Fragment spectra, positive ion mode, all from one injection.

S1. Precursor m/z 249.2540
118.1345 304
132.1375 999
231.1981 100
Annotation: Small ions: 132.1375 C7H18NO+. Elutes at 2006 s.

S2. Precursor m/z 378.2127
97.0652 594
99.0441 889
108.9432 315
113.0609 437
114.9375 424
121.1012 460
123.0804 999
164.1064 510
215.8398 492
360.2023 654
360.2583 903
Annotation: Best ion formula, uncertain: C17H32NO8+. This spectrum alone may not be enough to confirm it. Elutes at 1997 s.
Fragment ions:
  97.0652: C6H9O+
  99.0441: C5H7O2+
  121.1012: C9H13+
  123.0804: C8H11O+
  164.1064: C10H14NO+
  360.2023: C17H30NO7+ (H2O lost)

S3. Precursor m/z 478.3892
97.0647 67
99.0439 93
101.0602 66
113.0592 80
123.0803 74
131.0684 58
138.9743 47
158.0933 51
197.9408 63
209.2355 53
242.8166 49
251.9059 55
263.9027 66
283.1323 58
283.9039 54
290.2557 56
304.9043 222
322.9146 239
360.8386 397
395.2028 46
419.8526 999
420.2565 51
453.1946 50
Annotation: Best ion formula, uncertain: C29H52NO4+. A better scan would help confirm this. Much of the strong signal is not assigned to this ion. Elutes at 1992 s.

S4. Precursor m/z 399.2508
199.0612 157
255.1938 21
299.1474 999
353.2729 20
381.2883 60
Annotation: Composition C18H40O7P+; not identified further. A better scan would help confirm this. Much of the strong signal is not assigned to this ion. Elutes at 1993 s.

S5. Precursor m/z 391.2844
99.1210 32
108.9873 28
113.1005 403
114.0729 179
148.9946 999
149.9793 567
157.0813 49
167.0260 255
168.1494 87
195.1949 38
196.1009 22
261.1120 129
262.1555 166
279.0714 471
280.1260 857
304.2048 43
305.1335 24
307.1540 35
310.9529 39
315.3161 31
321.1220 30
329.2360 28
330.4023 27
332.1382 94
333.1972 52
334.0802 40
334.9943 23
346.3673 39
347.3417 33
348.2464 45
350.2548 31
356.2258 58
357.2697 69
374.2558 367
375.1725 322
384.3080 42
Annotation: Composition C24H39O4+; not identified further. A better scan would help confirm this. Much of the strong signal is not assigned to this ion. Elutes at 1981 s.

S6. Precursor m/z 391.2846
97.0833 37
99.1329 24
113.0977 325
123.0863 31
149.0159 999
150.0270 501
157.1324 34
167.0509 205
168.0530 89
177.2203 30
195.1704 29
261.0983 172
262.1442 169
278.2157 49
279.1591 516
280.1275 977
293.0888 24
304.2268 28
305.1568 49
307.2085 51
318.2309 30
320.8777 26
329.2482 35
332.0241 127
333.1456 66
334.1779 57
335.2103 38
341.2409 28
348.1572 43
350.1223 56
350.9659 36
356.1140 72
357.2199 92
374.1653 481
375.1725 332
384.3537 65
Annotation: Best ion formula, uncertain: C24H39O4+. Much of the strong signal is not assigned to this ion. Elutes at 2017 s.

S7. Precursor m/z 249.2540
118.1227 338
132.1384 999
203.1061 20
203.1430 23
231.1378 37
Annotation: Small ions: 132.1384 C7H18NO+, 118.1227 C6H16NO+. Elutes at 2005 s.

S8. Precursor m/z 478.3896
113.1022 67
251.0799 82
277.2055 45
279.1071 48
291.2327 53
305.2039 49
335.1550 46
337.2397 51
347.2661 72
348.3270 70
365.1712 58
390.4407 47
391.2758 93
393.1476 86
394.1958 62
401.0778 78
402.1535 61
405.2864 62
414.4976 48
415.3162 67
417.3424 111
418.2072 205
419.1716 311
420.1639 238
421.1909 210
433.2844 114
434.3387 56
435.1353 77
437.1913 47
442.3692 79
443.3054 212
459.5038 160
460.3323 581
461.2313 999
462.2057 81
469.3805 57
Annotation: Best ion formula, uncertain: C29H52NO4+. A better scan would help confirm this. Elutes at 2005 s.

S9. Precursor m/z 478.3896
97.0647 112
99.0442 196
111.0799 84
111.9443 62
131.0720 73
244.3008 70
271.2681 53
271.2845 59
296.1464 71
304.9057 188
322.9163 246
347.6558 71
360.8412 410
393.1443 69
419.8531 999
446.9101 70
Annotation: Best ion formula, uncertain: C29H52NO4+. A better scan would help confirm this. Much of the strong signal is not assigned to this ion. Elutes at 2004 s.

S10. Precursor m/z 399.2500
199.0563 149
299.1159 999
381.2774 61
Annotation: Composition C18H40O7P+; not identified further. A better scan would help confirm this. Much of the strong signal is not assigned to this ion. Elutes at 2009 s.

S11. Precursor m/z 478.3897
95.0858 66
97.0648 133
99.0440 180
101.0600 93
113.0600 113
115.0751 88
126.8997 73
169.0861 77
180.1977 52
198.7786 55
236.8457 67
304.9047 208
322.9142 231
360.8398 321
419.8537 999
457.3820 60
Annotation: Best ion formula, uncertain: C29H52NO4+. A better scan would help confirm this. Elutes at 1979 s.

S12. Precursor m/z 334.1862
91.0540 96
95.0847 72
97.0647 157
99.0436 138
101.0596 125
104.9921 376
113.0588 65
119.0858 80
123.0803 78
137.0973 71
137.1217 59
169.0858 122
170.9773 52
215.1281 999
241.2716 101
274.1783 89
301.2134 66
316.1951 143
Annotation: Small ions: 119.0858 C9H11+, 95.0847 C7H11+, 91.0540 C7H7+. Elutes at 1999 s.

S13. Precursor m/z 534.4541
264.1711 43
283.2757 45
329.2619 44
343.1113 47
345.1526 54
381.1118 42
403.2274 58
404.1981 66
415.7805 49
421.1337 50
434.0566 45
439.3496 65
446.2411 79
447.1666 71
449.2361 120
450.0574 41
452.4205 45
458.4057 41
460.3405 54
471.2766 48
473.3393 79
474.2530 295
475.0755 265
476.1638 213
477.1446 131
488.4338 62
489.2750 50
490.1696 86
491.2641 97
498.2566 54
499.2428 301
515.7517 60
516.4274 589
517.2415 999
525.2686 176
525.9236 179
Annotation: Best ion formula, uncertain: C33H60NO4+. A better scan would help confirm this. Elutes at 2013 s.

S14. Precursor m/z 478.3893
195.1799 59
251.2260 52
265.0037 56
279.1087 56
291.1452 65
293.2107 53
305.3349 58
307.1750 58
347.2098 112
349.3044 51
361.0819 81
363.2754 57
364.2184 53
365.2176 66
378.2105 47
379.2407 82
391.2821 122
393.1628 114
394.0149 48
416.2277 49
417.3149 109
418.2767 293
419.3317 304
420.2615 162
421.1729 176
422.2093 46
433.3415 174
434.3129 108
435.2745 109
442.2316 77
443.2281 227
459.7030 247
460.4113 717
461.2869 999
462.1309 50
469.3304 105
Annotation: Best ion formula, uncertain: C29H52NO4+. A better scan would help confirm this. Elutes at 2018 s.

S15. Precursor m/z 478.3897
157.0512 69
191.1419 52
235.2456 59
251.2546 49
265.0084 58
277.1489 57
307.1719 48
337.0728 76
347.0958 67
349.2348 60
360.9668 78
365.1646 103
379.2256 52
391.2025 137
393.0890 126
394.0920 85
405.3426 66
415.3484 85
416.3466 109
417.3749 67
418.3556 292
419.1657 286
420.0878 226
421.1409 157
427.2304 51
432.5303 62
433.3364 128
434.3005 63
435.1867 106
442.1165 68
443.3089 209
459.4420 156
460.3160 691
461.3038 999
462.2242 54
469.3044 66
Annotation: Best ion formula, uncertain: C29H52NO4+. A better scan would help confirm this. Elutes at 1980 s.

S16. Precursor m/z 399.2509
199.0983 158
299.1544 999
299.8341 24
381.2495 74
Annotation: Composition C18H40O7P+; not identified further. A better scan would help confirm this. Much of the strong signal is not assigned to this ion. Elutes at 1982 s.

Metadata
Acquired on: LTQ Velos ETD
Method: LC-MS/MS lipidomics positive mode
Run type: pooled QC
Dataset: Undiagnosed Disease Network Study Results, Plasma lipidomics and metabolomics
